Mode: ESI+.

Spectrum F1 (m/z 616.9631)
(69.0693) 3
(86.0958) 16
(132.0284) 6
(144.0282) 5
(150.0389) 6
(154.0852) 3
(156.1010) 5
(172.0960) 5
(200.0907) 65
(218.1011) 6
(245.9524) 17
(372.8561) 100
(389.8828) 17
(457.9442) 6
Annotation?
Fragments with one fitting formula: 144.0282 C5H6NO4+, 86.0958 C5H12N+. Possible markers: 86.0958 (leucine or isoleucine immonium). Retention time: 6.7 min.

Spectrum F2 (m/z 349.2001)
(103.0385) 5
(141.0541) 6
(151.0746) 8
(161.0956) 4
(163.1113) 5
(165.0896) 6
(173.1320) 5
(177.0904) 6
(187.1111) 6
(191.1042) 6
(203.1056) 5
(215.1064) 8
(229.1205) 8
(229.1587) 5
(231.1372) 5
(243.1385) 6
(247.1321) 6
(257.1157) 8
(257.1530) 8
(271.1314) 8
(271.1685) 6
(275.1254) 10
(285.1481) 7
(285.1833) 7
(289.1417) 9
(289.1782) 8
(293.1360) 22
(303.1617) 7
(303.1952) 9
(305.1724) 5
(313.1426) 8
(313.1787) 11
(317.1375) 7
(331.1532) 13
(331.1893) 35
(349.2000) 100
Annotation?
Ion C20H29O5+, likely [M+H]+ of C20H28O5; structure open. Estimated probability 0.76. Retention time: 6.9 min.
Annotated peaks: 349.2000 = C20H29O5+ (precursor); 331.1893 = C20H27O4+; 313.1787 = C20H25O3+; 305.1724 = C18H25O4+; 293.1360 = C16H21O5+; 289.1782 = C18H25O3+; 289.1417 = C17H21O4+; 285.1833 = C19H25O2+; 275.1254 = C16H19O4+; 271.1685 = C18H23O2+; 271.1314 = C17H19O3+; 257.1530 = C17H21O2+; 247.1321 = C15H19O3+; 231.1372 = C15H19O2+; 229.1205 = C15H17O2+; 215.1064 = C14H15O2+; 203.1056 = C13H15O2+; 187.1111 = C13H15O+; 177.0904 = C11H13O2+; 173.1320 = C13H17+; 165.0896 = C10H13O2+; 163.1113 = C11H15O+; 161.0956 = C11H13O+; 151.0746 = C9H11O2+; 141.0541 = C7H9O3+; 103.0385 = C4H7O3+

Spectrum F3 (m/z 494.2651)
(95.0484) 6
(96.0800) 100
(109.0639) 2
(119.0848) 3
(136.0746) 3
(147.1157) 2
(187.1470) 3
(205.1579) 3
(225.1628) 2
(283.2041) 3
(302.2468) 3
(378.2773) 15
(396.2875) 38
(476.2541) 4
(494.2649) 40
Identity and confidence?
Losses from the precursor: H3PO4 to 396.2875. Formula candidates: C26H41NO6P+, score 0.73. If right, neutral C26H40NO6P, [M+H]+. Assuming C26H41NO6P+: fragments: 476.2541 C26H39NO5P+, 396.2875 C26H38NO2+, 96.0800 C6H10N+, 95.0484 C6H7O+. Retention time: 6.8 min.

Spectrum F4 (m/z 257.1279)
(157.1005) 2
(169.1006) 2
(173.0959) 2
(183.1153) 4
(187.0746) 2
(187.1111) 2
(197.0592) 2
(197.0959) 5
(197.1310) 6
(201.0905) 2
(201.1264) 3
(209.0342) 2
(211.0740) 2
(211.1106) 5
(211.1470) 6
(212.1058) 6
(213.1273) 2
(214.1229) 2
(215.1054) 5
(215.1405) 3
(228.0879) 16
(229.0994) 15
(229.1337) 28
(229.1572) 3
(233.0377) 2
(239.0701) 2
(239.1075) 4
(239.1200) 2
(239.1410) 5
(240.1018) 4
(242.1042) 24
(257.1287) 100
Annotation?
Ion formula C15H17N2O2+; adduct and structure open. Retention time: 6.4 min.

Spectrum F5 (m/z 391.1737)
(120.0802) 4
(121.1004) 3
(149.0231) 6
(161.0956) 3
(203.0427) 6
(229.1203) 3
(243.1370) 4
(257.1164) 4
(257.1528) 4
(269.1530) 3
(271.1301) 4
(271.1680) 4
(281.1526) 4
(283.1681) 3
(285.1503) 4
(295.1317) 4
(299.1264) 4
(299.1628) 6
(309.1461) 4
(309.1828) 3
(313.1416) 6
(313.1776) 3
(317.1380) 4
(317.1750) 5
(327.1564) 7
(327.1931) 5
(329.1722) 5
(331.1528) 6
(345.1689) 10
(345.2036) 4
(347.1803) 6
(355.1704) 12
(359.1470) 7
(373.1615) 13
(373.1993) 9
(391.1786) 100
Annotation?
Losses from the precursor: H2O to 373.1615, CH4O to 359.1470, CH2O2 + H2O to 327.1564, C6H10O5 to 229.1203. Fragments with one fitting formula: 121.1004 C9H13+, 120.0802 C8H10N+. Possible markers: 120.0802 (phenylalanine immonium). Retention time: 6.3 min.

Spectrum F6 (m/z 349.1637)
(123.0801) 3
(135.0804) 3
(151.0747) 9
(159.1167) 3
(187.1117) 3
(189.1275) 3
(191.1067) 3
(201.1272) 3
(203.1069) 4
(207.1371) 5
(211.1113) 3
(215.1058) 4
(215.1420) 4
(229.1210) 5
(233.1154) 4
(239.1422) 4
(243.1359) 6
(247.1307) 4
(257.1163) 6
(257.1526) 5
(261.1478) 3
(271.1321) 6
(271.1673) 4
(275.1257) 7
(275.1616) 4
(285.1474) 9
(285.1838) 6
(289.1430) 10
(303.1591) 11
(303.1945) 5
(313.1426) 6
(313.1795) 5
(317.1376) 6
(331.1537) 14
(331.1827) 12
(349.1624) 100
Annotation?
Ion C19H25O6+, likely [M+H]+ of C19H24O6; structure open. Estimated probability 0.85. Retention time: 6.3 min.
Annotated peaks: 349.1624 = C19H25O6+ (precursor); 313.1426 = C19H21O4+; 285.1474 = C18H21O3+; 275.1257 = C16H19O4+; 271.1673 = C18H23O2+; 271.1321 = C17H19O3+; 261.1478 = C16H21O3+; 257.1526 = C17H21O2+; 257.1163 = C16H17O3+; 247.1307 = C15H19O3+; 243.1359 = C16H19O2+; 239.1422 = C17H19O+; 233.1154 = C14H17O3+; 229.1210 = C15H17O2+; 215.1420 = C15H19O+; 215.1058 = C14H15O2+; 211.1113 = C15H15O+; 207.1371 = C13H19O2+; 201.1272 = C14H17O+; 159.1167 = C12H15+; 151.0747 = C9H11O2+; 135.0804 = C9H11O+; 123.0801 = C8H11O+

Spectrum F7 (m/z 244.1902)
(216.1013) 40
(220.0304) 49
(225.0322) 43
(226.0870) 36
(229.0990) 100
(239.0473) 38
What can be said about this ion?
Ion formula probably C13H26NO3+. This scan alone may not settle the call. Retention time: 6.4 min.

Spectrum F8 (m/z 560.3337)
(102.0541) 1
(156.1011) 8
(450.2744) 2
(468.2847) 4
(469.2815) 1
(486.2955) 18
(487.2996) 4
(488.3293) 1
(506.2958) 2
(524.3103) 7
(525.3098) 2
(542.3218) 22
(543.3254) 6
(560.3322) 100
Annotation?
Losses from the precursor: H2O to 542.3218, 2 H2O to 524.3103. Fragments with one fitting formula: 156.1011 C8H14NO2+. Retention time: 6.7 min.

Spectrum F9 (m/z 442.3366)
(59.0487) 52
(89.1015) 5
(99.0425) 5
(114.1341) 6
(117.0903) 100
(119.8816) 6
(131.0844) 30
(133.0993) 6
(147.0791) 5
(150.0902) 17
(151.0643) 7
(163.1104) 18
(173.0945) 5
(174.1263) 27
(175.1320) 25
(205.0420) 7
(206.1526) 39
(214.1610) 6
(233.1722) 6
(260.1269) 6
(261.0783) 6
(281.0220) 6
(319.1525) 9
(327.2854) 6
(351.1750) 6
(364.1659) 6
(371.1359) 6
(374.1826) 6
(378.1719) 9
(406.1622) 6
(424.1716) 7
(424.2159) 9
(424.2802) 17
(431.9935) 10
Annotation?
Ion formula probably C21H48NO8+. Estimated probability 0.75. Retention time: 6.5 min.
Annotated peaks: 206.1526 = C13H20NO+; 175.1320 = C9H19O3+; 174.1263 = C12H16N+; 173.0945 = C12H13O+; 163.1104 = C11H15O+; 150.0902 = C9H12NO+; 147.0791 = C10H11O+; 131.0844 = C10H11+; 117.0903 = C6H13O2+; 59.0487 = C3H7O+

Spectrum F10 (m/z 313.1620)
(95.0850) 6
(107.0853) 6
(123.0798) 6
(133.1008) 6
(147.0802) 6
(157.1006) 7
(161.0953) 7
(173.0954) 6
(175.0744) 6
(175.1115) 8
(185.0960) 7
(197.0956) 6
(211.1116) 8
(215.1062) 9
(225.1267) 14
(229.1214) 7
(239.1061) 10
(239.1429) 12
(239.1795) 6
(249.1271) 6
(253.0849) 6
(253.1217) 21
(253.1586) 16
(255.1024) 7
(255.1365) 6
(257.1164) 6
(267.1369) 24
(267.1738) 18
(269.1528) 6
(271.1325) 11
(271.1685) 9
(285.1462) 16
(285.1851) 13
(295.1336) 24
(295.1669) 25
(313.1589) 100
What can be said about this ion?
Ion formula probably C14H26NaO6+. This scan alone may not settle the call. Retention time: 6.5 min.

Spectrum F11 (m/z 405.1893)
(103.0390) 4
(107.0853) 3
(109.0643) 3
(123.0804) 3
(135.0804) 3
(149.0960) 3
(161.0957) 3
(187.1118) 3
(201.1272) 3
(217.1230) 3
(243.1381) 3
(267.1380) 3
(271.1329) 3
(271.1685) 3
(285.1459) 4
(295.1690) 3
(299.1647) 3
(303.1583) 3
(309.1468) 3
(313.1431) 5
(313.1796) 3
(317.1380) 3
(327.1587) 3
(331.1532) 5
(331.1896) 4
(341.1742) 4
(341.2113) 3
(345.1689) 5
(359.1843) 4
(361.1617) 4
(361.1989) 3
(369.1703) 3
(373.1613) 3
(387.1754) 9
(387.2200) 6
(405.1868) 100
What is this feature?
Ion formula C22H29O7+; adduct and structure open. This scan alone may not settle the call. Retention time: 6.8 min.

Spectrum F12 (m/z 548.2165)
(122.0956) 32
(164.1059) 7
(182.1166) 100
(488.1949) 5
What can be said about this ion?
Fragments with one fitting formula: 164.1059 C10H14NO+, 122.0956 C8H12N+. Formula candidates: C20H38NO16+, score 0.39. Retention time: 6.7 min.

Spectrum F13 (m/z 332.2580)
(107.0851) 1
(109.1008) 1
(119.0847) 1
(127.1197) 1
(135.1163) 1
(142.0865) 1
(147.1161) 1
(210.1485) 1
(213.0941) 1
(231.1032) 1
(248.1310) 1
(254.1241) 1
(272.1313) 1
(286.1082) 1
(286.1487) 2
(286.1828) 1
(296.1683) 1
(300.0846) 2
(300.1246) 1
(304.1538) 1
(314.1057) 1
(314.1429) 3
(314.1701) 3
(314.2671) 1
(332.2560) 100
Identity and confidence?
Ion formula probably C21H34NO2+. Retention time: 6.3 min.

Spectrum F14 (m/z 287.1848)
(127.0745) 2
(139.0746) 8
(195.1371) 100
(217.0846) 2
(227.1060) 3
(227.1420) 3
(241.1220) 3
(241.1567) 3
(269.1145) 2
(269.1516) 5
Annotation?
Ion formula probably C15H27O5+. This scan alone may not settle the call. Estimated probability 0.90. Retention time: 6.9 min.
Annotated peaks: 195.1371 = C12H19O2+; 139.0746 = C8H11O2+

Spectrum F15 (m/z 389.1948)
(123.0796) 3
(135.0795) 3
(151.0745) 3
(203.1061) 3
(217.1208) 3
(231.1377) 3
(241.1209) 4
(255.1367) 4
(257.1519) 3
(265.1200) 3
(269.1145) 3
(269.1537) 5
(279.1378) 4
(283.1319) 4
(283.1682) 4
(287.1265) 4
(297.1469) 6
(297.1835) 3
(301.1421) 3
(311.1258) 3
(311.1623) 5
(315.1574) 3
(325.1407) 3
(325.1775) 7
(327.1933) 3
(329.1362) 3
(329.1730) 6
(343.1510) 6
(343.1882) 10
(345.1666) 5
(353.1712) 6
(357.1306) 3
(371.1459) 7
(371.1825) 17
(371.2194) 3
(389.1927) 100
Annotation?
Ion C22H29O6+, likely [M+H]+ of C22H28O6; structure open. Estimated probability 0.85. Retention time: 6.5 min.
Annotated peaks: 389.1927 = C22H29O6+ (precursor); 371.1825 = C22H27O5+; 343.1882 = C21H27O4+; 343.1510 = C20H23O5+; 329.1730 = C20H25O4+; 329.1362 = C19H21O5+; 327.1933 = C21H27O3+; 325.1775 = C21H25O3+; 325.1407 = C20H21O4+; 315.1574 = C19H23O4+; 311.1623 = C20H23O3+; 311.1258 = C19H19O4+; 301.1421 = C18H21O4+; 297.1835 = C20H25O2+; 297.1469 = C19H21O3+; 287.1265 = C17H19O4+; 283.1682 = C19H23O2+; 283.1319 = C18H19O3+; 257.1519 = C17H21O2+; 255.1367 = C17H19O2+; 241.1209 = C16H17O2+; 217.1208 = C14H17O2+; 203.1061 = C13H15O2+; 151.0745 = C9H11O2+; 135.0795 = C9H11O+; 123.0796 = C8H11O+
Structure candidates for C22H28O6 [M+H]+, most likely first: Quassin, COC1=CC(C)C2CC3OC(=O)CC4C(C)=C(OC)C(=O)C(C2(C)C1=O)C34C (0.47); COC1=CC(C)C2CC3OC(=O)C=C4C(C)C5OCOC5C(C43C)C2(C)C1=O (0.14); CC(C)C1(C)CC2OC23C2(C)CCC4=C(COC4=O)C2CC2OC23C1(O)C=O (0.03); CC=C(C)C1(OCC)OC2CC3(C)OC(=CC3=O)C(C)=CC3OC(=O)C1(C)C32 (0.03); something else (0.33)

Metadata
Source given for the study: environmental samples
Acquired on: LTQ Orbitrap Elite
Setting: surf zone
Extract: PPL solid-phase extraction
Material: seawater or river water
Site: Imperial Beach
Latitude and longitude as deposited: 32.58 N, 117.13 W
Method: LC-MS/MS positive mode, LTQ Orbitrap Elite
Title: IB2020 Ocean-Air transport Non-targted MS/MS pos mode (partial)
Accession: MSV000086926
